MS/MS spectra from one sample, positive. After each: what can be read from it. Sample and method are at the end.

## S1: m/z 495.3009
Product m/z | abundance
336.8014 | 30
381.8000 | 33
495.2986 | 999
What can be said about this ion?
Best ion formula, uncertain: C33H39N2O2+. This scan alone may not settle the call. Observed at 9.3 min.

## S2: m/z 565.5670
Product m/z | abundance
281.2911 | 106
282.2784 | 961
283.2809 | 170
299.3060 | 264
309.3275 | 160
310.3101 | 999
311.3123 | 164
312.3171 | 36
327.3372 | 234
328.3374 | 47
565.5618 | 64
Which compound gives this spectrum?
Best ion formula, uncertain: C36H73N2O2+. The call may need more than this one scan. Observed at 9.4 min.

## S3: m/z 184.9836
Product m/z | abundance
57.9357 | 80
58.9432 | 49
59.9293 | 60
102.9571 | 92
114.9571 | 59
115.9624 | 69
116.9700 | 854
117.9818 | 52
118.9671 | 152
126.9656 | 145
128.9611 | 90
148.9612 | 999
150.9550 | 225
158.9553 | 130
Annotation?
Likely inorganic or metal-containing ion. Observed at 10.5 min.

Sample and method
Sample origin: Mus musculus
MS platform: impact
Preparation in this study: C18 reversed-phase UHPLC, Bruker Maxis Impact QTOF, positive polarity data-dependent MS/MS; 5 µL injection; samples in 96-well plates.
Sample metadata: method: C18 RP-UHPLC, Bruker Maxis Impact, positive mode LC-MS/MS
Tags: GNPS, Metabolomics, mus musculus
